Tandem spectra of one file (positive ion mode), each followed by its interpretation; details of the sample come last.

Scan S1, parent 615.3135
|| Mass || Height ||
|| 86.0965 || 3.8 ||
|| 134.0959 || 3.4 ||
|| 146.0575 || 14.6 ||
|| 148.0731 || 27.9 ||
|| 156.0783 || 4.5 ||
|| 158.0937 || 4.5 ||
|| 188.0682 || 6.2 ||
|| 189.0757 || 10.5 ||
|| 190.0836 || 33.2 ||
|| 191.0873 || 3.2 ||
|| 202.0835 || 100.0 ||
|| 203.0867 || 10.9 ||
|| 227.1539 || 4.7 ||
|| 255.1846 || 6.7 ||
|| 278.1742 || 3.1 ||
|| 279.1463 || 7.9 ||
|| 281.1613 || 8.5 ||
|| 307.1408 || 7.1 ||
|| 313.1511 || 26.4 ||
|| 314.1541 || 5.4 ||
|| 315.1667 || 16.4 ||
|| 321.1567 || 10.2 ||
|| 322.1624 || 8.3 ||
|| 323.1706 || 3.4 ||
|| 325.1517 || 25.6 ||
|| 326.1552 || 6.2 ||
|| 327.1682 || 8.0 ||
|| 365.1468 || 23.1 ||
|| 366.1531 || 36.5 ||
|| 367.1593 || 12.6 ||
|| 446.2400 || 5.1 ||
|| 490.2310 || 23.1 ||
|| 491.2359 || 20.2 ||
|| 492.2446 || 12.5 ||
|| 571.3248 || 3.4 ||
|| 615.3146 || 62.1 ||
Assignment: [M+Na]+ of C33H44N4O6; best candidate, uncertain: Urobilinogen, CCC1=C(C)C(Cc2[nH]c(Cc3[nH]c(CC4NC(=O)C(C)=C4CC)c(C)c3CCC(=O)O)c(CCC(=O)O)c2C)NC1=O. Likely class: Tetrapyrroles and derivatives. It comes off at 3.2 min.
Peaks:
- m/z 146.0575 C7H9NNaO+
- m/z 148.0731 C7H11NNaO+
- m/z 156.0783 C9H11NNa+
- m/z 158.0937 C9H13NNa+
- m/z 188.0682 C9H11NNaO2+
- m/z 190.0836 C9H13NNaO2+
- m/z 202.0835 C10H13NNaO2+
- m/z 227.1539 C15H19N2+
- m/z 446.2400 C25H33N3NaO3+
- m/z 491.2359 C32H31N2O3+
- m/z 492.2446 C26H35N3NaO5+
- m/z 615.3146 C33H44N4NaO6+ (precursor)
Possible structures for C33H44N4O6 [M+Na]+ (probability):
- Urobilinogen, CCC1=C(C)C(Cc2[nH]c(Cc3[nH]c(CC4NC(=O)C(C)=C4CC)c(C)c3CCC(=O)O)c(CCC(=O)O)c2C)NC1=O, p=0.64
- CCC1=C(C)C(Cc2[nH]c(Cc3[nH]c(CC4NC(=O)C(CC)=C4C)c(C)c3CCC(=O)O)c(CCC(=O)O)c2C)NC1=O, p=0.04
- something else, p=0.32

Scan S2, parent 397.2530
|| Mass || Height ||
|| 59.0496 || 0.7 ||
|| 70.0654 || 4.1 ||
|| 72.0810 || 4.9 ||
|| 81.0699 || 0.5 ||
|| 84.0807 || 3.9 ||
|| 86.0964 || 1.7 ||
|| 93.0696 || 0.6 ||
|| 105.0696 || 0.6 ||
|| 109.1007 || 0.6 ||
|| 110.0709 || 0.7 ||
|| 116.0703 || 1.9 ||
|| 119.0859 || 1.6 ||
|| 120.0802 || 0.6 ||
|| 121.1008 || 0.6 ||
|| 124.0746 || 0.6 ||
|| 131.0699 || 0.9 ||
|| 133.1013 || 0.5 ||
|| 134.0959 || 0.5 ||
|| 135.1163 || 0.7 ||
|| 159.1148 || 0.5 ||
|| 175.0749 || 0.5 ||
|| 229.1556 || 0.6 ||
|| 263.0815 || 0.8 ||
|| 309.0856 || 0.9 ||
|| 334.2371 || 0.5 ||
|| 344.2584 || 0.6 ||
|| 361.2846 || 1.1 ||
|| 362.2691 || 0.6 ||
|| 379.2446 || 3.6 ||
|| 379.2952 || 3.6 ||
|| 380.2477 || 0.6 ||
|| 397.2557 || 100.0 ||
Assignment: Mass differences fit H2O to 379.2446. Low-mass fragments fit 135.1163 C10H15+, 134.0959 C9H12N+, 133.1013 C10H13+, 121.1008 C9H13+, 120.0802 C8H10N+, 119.0859 C9H11+, 116.0703 C5H10NO2+, 109.1007 C8H13+, 105.0696 C8H9+, 93.0696 C7H9+, 86.0964 C5H12N+, 84.0807 C5H10N+, 81.0699 C6H9+, 72.0810 C4H10N+, 70.0654 C4H8N+, 59.0496 C3H7O+. Possible markers: 86.0964 (leucine or isoleucine immonium), 84.0807 (lysine or pipecolate immonium), 70.0654 (proline immonium). Tentative formulas, best first: C17H37N2O8+ (74% of fragment height). It comes off at 3.3 min.

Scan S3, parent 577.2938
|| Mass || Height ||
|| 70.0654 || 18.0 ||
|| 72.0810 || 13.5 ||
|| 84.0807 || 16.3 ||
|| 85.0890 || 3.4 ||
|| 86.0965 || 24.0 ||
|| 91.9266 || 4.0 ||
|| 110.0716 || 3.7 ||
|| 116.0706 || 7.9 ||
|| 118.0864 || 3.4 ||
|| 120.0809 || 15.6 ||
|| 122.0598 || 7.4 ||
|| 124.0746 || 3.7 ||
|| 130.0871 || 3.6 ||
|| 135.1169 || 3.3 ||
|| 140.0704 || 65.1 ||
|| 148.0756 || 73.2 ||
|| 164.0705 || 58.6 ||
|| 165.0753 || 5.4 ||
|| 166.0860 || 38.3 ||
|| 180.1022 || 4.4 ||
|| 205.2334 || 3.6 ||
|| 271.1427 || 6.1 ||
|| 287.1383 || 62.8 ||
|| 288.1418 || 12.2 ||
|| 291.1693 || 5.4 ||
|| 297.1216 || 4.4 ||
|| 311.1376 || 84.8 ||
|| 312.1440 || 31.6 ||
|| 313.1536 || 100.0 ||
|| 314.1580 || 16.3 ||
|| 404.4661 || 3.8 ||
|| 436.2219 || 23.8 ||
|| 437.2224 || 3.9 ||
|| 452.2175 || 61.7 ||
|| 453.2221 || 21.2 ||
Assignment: Tentative composition C27H41N6O8+. The call may need more than this one scan. It comes off at 3.3 min.
Peaks:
- m/z 70.0654 C4H8N+
- m/z 72.0810 C4H10N+
- m/z 84.0807 C5H10N+
- m/z 86.0965 C5H12N+
- m/z 116.0706 C5H10NO2+
- m/z 120.0809 C8H10N+
- m/z 122.0598 C7H8NO+
- m/z 140.0704 C7H10NO2+
- m/z 148.0756 C9H10NO+
- m/z 164.0705 C9H10NO2+
- m/z 166.0860 C9H12NO2+
- m/z 180.1022 C10H14NO2+
- m/z 271.1427 C16H19N2O2+
- m/z 287.1383 C16H19N2O3+
- m/z 291.1693 C16H23N2O3+
- m/z 311.1376 C18H19N2O3+
- m/z 313.1536 C18H21N2O3+
- m/z 436.2219 C25H30N3O4+
- m/z 452.2175 C25H30N3O5+

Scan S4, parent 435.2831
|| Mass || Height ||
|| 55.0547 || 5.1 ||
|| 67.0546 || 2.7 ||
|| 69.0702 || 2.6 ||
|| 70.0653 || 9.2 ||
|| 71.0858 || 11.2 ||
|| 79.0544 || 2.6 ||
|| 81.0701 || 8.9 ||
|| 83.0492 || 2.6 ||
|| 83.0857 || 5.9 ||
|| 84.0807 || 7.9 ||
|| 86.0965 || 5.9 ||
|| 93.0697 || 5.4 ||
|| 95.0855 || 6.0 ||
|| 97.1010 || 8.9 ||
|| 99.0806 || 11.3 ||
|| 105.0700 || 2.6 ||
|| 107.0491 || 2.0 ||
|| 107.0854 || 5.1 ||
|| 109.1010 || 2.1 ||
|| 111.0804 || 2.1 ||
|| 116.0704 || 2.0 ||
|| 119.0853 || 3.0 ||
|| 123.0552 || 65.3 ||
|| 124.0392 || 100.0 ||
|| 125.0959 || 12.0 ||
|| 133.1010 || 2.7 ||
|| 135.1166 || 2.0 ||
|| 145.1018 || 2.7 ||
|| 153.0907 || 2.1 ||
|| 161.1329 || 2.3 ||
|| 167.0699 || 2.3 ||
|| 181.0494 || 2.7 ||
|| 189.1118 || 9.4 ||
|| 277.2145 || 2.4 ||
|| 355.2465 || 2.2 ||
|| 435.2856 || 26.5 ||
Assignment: Tentative composition C24H39N2O5+. This scan alone may not settle the call. It comes off at 3.3 min.
Peaks:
- m/z 55.0547 C4H7+
- m/z 70.0653 C4H8N+
- m/z 71.0858 C5H11+
- m/z 81.0701 C6H9+
- m/z 83.0857 C6H11+
- m/z 84.0807 C5H10N+
- m/z 86.0965 C5H12N+
- m/z 93.0697 C7H9+
- m/z 95.0855 C7H11+
- m/z 97.1010 C7H13+
- m/z 99.0806 C6H11O+
- m/z 107.0854 C8H11+
- m/z 123.0552 C6H7N2O+
- m/z 124.0392 C6H6NO2+
- m/z 125.0959 C8H13O+
- m/z 189.1118 C9H17O4+
- m/z 435.2856 C24H39N2O5+ (precursor)

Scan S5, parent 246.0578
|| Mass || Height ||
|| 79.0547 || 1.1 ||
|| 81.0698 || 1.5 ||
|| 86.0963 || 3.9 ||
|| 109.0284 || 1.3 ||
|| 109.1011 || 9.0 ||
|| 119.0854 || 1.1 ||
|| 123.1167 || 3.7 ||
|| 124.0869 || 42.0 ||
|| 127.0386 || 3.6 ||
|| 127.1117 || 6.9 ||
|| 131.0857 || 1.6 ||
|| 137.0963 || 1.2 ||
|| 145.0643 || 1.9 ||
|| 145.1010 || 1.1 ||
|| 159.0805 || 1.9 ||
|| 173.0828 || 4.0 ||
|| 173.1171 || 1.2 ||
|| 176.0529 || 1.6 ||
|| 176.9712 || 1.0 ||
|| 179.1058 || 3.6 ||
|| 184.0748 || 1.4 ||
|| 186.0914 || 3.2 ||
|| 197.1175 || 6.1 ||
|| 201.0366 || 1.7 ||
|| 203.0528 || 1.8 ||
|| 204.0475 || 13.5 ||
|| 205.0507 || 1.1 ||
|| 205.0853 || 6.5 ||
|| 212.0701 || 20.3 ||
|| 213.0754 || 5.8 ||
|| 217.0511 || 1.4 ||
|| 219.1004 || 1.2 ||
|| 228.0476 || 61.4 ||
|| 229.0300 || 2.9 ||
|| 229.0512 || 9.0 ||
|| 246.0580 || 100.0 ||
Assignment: Ion C13H12NO2S+, likely [M+H]+ of C13H11NO2S; structure open. This scan alone may not settle the call. It comes off at 3.3 min.
Peaks:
- m/z 186.0914 C12H12NO+ (loss of COS)
- m/z 204.0475 C11H10NOS+ (loss of C2H2O)
- m/z 212.0701 C13H10NO2+ (loss of H2S)
- m/z 228.0476 C13H10NOS+ (loss of H2O)
- m/z 229.0300 C13H9O2S+ (loss of NH3)
- m/z 246.0580 C13H12NO2S+ (precursor)

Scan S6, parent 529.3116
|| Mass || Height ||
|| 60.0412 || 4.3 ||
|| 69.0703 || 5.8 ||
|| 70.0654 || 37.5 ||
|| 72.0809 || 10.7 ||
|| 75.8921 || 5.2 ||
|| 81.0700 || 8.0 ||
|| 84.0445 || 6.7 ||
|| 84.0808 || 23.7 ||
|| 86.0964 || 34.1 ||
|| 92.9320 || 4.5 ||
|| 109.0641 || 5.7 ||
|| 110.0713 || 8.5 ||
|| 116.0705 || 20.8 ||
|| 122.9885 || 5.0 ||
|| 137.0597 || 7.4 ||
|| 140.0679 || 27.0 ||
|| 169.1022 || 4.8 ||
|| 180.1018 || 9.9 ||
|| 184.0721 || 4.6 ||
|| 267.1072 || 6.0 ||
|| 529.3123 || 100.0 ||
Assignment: Low-mass fragments fit 169.1022 C13H13+, 116.0705 C5H10NO2+, 86.0964 C5H12N+, 84.0808 C5H10N+, 84.0445 C4H6NO+, 81.0700 C6H9+, 72.0809 C4H10N+, 70.0654 C4H8N+, 69.0703 C5H9+. Possible markers: 84.0808 (lysine or pipecolate immonium), 84.0445 (glutamate or glutamine fragment), 70.0654 (proline immonium). It comes off at 3.3 min.

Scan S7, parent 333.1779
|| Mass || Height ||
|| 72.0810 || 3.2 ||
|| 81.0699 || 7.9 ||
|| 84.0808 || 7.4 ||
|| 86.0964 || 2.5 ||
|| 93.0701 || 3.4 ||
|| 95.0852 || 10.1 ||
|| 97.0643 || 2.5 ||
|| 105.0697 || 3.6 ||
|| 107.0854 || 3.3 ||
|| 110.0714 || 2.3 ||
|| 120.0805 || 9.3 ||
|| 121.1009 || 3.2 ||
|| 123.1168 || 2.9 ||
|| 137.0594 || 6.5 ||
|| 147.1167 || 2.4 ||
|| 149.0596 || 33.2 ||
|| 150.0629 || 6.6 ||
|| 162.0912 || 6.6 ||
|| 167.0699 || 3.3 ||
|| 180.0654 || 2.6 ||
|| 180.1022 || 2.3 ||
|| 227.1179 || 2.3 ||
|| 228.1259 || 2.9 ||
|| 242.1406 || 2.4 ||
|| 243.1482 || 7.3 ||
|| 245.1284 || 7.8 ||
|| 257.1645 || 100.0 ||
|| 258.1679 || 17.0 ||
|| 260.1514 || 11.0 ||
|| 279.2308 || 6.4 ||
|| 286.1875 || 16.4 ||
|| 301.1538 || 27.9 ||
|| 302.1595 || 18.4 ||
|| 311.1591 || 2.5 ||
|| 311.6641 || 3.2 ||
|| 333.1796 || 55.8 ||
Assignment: Tentative composition C18H25N2O4+. It comes off at 3.3 min.
Peaks:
- m/z 81.0699 C6H9+
- m/z 84.0808 C5H10N+
- m/z 95.0852 C7H11+
- m/z 120.0805 C8H10N+
- m/z 137.0594 C8H9O2+
- m/z 149.0596 C9H9O2+
- m/z 162.0912 C10H12NO+
- m/z 243.1482 C15H19N2O+ (loss of C3H6O3)
- m/z 245.1284 C14H17N2O2+ (loss of C4H8O2)
- m/z 257.1645 C16H21N2O+ (loss of C2H4O3)
- m/z 260.1514 C15H20N2O2+•
- m/z 301.1538 C17H21N2O3+ (loss of CH4O)
- m/z 333.1796 C18H25N2O4+ (precursor)

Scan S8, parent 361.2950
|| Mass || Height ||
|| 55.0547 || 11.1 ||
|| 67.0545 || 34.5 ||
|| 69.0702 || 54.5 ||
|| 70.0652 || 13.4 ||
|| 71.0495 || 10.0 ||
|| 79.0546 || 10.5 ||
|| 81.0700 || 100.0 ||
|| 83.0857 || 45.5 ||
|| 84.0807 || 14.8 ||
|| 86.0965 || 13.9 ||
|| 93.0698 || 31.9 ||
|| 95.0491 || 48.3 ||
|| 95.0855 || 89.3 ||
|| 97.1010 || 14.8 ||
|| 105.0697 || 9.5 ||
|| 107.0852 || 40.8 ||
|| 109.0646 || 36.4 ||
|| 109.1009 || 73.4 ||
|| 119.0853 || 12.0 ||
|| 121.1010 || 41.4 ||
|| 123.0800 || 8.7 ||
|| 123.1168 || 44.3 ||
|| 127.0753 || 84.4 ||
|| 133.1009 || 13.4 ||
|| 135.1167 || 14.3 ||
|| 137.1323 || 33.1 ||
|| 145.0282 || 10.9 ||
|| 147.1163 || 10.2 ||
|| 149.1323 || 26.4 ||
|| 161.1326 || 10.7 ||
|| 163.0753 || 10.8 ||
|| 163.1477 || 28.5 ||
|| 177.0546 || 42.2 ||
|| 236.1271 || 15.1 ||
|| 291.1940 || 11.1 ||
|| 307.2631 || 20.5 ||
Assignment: Mass differences fit 3 H2O to 307.2631. Low-mass fragments fit 161.1326 C12H17+, 149.1323 C11H17+, 147.1163 C11H15+, 137.1323 C10H17+, 135.1167 C10H15+, 133.1009 C10H13+, 123.1168 C9H15+, 121.1010 C9H13+, 119.0853 C9H11+, 109.1009 C8H13+, 107.0852 C8H11+, 105.0697 C8H9+, 97.1010 C7H13+, 95.0855 C7H11+, 93.0698 C7H9+, 86.0965 C5H12N+, 84.0807 C5H10N+, 83.0857 C6H11+, 81.0700 C6H9+, 79.0546 C6H7+, 71.0495 C4H7O+, 70.0652 C4H8N+, 69.0702 C5H9+, 67.0545 C5H7+, 55.0547 C4H7+. It comes off at 3.3 min.

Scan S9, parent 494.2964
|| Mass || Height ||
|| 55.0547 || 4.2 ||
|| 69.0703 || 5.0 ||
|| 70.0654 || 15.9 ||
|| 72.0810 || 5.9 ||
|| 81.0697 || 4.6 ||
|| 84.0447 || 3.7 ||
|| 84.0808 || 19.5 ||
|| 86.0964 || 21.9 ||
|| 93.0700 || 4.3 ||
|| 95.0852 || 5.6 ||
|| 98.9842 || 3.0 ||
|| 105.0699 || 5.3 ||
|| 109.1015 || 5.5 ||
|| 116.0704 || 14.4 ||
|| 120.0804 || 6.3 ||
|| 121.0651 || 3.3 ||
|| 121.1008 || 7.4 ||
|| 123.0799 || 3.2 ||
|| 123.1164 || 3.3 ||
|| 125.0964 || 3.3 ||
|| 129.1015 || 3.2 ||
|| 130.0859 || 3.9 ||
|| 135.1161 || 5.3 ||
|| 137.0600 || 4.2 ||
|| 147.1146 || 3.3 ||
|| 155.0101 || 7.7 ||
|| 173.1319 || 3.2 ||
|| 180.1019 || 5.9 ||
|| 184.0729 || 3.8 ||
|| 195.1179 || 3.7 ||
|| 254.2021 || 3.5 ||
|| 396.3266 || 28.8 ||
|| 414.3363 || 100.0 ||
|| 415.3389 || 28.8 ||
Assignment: Ion C27H44NO5S+, likely [M+H]+ of C27H43NO5S; structure open. This scan alone may not settle the call. It comes off at 3.4 min.
Peaks:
- m/z 55.0547 C4H7+
- m/z 69.0703 C5H9+
- m/z 70.0654 C4H8N+
- m/z 72.0810 C4H10N+
- m/z 81.0697 C6H9+
- m/z 84.0808 C5H10N+
- m/z 86.0964 C5H12N+
- m/z 93.0700 C7H9+
- m/z 95.0852 C7H11+
- m/z 105.0699 C8H9+
- m/z 109.1015 C8H13+
- m/z 116.0704 C5H10NO2+
- m/z 120.0804 C8H10N+
- m/z 121.1008 C9H13+
- m/z 135.1161 C10H15+
- m/z 137.0600 C8H9O2+
- m/z 180.1019 C10H14NO2+
- m/z 396.3266 C27H42NO+ (loss of H2O4S)
- m/z 414.3363 C27H44NO2+ (loss of SO3)

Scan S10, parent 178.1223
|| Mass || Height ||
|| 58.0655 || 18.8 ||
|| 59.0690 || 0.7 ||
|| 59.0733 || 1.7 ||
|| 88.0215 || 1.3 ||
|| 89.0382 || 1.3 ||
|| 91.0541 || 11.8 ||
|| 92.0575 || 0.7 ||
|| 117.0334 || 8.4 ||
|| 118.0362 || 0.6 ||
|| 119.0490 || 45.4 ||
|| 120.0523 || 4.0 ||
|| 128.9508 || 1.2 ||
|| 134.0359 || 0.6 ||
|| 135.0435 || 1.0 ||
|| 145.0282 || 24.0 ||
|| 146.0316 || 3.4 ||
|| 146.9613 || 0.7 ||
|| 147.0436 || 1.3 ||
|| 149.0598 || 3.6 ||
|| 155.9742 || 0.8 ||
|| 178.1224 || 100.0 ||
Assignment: Ion C11H16NO+, likely [M]+ of C11H16NO; structure open. This scan alone may not settle the call. It comes off at 3.4 min.
Peaks:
- m/z 58.0655 C3H8N+
- m/z 91.0541 C7H7+ (loss of C4H9NO)
- m/z 119.0490 C8H7O+ (loss of C3H9N)
- m/z 178.1224 C11H16NO+ (precursor)
Possible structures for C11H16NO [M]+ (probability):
- (3-formylphenyl)methyl-trimethylazanium, C[N+](C)(C)Cc1cccc(C=O)c1, p=0.23
- trimethyl(phenacyl)azanium, C[N+](C)(C)CC(=O)c1ccccc1, p=0.13
- (2-formylphenyl)methyl-trimethylazanium, C[N+](C)(C)Cc1ccccc1C=O, p=0.08
- (4-formylphenyl)methyl-trimethylazanium, C[N+](C)(C)Cc1ccc(C=O)cc1, p=0.03
- something else, p=0.53

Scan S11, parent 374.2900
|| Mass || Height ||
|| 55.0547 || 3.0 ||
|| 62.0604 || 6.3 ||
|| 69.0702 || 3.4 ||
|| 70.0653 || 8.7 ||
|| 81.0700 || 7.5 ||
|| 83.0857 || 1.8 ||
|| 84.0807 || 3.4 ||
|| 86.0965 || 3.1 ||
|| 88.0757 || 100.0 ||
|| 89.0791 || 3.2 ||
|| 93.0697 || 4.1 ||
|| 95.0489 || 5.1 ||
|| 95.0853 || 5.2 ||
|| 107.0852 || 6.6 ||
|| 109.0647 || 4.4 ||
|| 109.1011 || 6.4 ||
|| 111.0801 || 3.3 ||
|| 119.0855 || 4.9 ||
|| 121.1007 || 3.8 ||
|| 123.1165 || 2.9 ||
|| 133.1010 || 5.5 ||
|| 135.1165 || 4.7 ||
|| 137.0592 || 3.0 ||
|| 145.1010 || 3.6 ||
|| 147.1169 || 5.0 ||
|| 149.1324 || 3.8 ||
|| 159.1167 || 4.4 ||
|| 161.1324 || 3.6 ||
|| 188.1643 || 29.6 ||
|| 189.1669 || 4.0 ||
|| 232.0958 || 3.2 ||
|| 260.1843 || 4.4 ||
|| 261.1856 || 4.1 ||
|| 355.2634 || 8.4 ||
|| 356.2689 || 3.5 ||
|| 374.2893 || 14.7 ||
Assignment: Ion C20H40NO5+, likely [M+H]+ of C20H39NO5; structure open. This scan alone may not settle the call. It comes off at 3.4 min.
Peaks:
- m/z 62.0604 C2H8NO+
- m/z 70.0653 C4H8N+
- m/z 81.0700 C6H9+
- m/z 88.0757 C4H10NO+
- m/z 93.0697 C7H9+
- m/z 95.0489 C6H7O+
- m/z 95.0853 C7H11+
- m/z 107.0852 C8H11+
- m/z 109.0647 C7H9O+
- m/z 109.1011 C8H13+
- m/z 119.0855 C9H11+
- m/z 133.1010 C10H13+
- m/z 135.1165 C10H15+
- m/z 147.1169 C11H15+
- m/z 159.1167 C12H15+
- m/z 188.1643 C10H22NO2+
- m/z 260.1843 C13H26NO4+
- m/z 261.1856 C17H25O2+
- m/z 374.2893 C20H40NO5+ (precursor)

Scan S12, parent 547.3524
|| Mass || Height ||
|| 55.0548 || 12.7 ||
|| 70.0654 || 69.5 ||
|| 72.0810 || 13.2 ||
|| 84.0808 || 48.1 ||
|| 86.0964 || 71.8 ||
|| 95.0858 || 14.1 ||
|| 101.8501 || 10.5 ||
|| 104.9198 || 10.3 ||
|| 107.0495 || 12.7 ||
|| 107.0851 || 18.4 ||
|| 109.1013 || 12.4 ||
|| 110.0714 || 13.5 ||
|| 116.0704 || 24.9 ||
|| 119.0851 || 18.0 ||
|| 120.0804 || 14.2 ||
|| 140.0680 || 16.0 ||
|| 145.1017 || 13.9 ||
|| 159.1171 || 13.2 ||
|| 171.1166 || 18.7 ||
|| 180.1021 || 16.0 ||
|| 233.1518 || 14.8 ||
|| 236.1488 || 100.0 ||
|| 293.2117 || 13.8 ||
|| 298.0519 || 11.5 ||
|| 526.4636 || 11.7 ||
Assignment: Low-mass fragments fit 171.1166 C13H15+, 159.1171 C12H15+, 145.1017 C11H13+, 120.0804 C8H10N+, 119.0851 C9H11+, 116.0704 C5H10NO2+, 109.1013 C8H13+, 107.0851 C8H11+, 107.0495 C7H7O+, 95.0858 C7H11+, 86.0964 C5H12N+, 84.0808 C5H10N+, 72.0810 C4H10N+, 70.0654 C4H8N+, 55.0548 C4H7+. Possible markers: 86.0964 (leucine or isoleucine immonium), 84.0808 (lysine or pipecolate immonium), 70.0654 (proline immonium). It comes off at 3.4 min.

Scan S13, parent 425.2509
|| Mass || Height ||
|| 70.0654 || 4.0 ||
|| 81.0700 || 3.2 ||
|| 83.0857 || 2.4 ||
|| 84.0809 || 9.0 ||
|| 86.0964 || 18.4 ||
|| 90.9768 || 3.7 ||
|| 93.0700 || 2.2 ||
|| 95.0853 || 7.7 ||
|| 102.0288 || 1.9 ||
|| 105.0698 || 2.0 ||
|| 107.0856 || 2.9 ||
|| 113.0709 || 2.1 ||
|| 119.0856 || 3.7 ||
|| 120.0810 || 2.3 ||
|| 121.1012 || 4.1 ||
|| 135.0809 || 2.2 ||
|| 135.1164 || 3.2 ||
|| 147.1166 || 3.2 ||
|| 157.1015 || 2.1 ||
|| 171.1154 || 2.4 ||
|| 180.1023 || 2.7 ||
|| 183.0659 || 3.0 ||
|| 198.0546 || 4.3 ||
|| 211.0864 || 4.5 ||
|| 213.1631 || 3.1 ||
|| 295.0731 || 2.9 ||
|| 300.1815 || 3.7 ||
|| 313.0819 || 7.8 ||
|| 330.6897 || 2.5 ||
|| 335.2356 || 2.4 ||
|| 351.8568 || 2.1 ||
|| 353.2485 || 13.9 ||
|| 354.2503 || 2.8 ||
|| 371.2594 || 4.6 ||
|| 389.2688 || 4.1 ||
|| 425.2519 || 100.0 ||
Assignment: Low-mass fragments fit 157.1015 C12H13+, 147.1166 C11H15+, 135.1164 C10H15+, 135.0809 C9H11O+, 121.1012 C9H13+, 120.0810 C8H10N+, 119.0856 C9H11+, 113.0709 C5H9N2O+, 107.0856 C8H11+, 105.0698 C8H9+, 95.0853 C7H11+, 93.0700 C7H9+, 86.0964 C5H12N+, 84.0809 C5H10N+, 83.0857 C6H11+, 81.0700 C6H9+, 70.0654 C4H8N+. Possible markers: 86.0964 (leucine or isoleucine immonium), 84.0809 (lysine or pipecolate immonium), 70.0654 (proline immonium). It comes off at 3.4 min.

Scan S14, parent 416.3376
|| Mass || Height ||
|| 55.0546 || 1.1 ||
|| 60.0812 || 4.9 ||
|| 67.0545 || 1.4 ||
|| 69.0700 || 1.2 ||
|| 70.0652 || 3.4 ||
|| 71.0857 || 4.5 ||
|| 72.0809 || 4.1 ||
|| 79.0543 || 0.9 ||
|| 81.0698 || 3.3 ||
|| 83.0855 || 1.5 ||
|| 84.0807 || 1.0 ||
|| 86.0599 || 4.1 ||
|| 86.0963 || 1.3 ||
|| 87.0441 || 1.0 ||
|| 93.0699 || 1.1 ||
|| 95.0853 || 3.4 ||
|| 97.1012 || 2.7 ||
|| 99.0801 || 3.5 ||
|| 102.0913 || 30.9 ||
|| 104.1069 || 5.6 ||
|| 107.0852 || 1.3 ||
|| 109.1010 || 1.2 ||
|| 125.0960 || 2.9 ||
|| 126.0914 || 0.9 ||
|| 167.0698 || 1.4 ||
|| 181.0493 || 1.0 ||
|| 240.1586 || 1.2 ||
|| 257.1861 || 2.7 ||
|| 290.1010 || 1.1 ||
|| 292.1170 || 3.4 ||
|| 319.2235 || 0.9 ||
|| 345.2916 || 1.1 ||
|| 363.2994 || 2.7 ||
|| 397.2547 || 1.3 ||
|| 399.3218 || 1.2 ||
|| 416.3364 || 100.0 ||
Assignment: Tentative composition C23H46NO5+. It comes off at 3.4 min.
Peaks:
- m/z 60.0812 C3H10N+
- m/z 67.0545 C5H7+
- m/z 70.0652 C4H8N+
- m/z 71.0857 C5H11+
- m/z 72.0809 C4H10N+
- m/z 81.0698 C6H9+
- m/z 83.0855 C6H11+
- m/z 86.0599 C4H8NO+
- m/z 86.0963 C5H12N+
- m/z 95.0853 C7H11+
- m/z 97.1012 C7H13+
- m/z 99.0801 C6H11O+
- m/z 102.0913 C5H12NO+
- m/z 104.1069 C5H14NO+
- m/z 107.0852 C8H11+
- m/z 125.0960 C8H13O+
- m/z 167.0698 C9H11O3+
- m/z 416.3364 C23H46NO5+ (precursor)

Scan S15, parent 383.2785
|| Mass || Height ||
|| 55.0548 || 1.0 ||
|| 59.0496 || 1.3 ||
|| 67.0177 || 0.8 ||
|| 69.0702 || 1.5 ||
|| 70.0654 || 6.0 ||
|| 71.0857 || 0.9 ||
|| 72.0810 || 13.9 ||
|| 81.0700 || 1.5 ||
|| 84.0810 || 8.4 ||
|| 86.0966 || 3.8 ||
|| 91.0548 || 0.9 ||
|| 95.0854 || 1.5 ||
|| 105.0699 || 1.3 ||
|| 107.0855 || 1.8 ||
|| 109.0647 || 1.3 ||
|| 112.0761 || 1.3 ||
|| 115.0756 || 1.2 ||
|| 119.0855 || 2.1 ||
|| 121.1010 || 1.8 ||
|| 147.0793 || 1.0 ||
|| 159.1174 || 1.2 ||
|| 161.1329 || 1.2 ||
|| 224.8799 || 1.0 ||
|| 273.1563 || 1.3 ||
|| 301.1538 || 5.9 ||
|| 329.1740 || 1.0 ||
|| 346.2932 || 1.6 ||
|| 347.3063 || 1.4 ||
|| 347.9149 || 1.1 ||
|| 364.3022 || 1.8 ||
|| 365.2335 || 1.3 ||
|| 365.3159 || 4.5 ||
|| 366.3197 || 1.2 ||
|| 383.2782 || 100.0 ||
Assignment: Low-mass fragments fit 161.1329 C12H17+, 159.1174 C12H15+, 121.1010 C9H13+, 119.0855 C9H11+, 112.0761 C6H10NO+, 107.0855 C8H11+, 105.0699 C8H9+, 95.0854 C7H11+, 91.0548 C7H7+, 86.0966 C5H12N+, 84.0810 C5H10N+, 81.0700 C6H9+, 72.0810 C4H10N+, 71.0857 C5H11+, 70.0654 C4H8N+, 69.0702 C5H9+, 59.0496 C3H7O+, 55.0548 C4H7+. Possible markers: 86.0966 (leucine or isoleucine immonium), 84.0810 (lysine or pipecolate immonium), 70.0654 (proline immonium). It comes off at 3.4 min.

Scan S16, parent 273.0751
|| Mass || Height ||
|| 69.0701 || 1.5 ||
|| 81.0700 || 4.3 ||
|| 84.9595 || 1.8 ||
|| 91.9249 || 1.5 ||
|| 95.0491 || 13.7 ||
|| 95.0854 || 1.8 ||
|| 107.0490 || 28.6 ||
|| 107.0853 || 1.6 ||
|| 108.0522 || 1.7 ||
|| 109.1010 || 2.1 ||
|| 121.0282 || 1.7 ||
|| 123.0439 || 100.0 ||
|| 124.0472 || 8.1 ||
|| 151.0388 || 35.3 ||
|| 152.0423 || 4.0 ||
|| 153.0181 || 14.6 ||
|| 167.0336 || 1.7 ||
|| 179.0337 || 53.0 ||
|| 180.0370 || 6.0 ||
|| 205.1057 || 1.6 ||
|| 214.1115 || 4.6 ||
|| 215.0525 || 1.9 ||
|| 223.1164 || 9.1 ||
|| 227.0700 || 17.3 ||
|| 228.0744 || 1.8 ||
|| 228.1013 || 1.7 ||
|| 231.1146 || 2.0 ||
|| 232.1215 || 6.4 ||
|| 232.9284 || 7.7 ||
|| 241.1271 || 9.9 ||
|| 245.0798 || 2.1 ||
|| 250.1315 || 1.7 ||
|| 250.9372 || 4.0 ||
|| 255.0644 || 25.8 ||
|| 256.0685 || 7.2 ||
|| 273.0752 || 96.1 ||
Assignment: [M+H]+ of C15H12O5; best candidate, uncertain: BIDD:ER0071, O=C1c2c(O)cc(O)cc2OCC1c1ccc(O)cc1. Likely class: Isoflavonoids. It comes off at 3.4 min.
Peaks:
- m/z 95.0491 C6H7O+
- m/z 107.0490 C7H7O+
- m/z 123.0439 C7H7O2+
- m/z 151.0388 C8H7O3+
- m/z 153.0181 C7H5O4+
- m/z 179.0337 C9H7O4+ (loss of C6H6O)
- m/z 227.0700 C14H11O3+ (loss of CH2O2)
- m/z 255.0644 C15H11O4+ (loss of H2O)
- m/z 273.0752 C15H13O5+ (precursor)
Possible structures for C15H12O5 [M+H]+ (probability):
- BIDD:ER0071, O=C1c2c(O)cc(O)cc2OCC1c1ccc(O)cc1, p=0.51
- 6-Hydroxydihydrodaidzein, O=C1c2cc(O)c(O)cc2OCC1c1ccc(O)cc1, p=0.18
- 8-Hydroxydihydrodaidzein, O=C1c2ccc(O)c(O)c2OCC1c1ccc(O)cc1, p=0.05
- 7,8-dihydroxy-3-(4-hydroxyphenyl)-3,4-dihydrochromen-2-one, O=C1Oc2c(ccc(O)c2O)CC1c1ccc(O)cc1, p=0.04
- something else, p=0.22

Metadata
Sample origin: Mus musculus
Acquired on: Q Exactive
Preparation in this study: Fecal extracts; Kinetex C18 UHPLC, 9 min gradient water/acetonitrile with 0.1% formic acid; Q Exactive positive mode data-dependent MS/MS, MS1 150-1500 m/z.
This injection: method: C18 UHPLC, Q Exactive, positive mode; material: feces; strain: C57BL/6N
Data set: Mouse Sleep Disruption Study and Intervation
Keywords: Sleep Disruption
Accession: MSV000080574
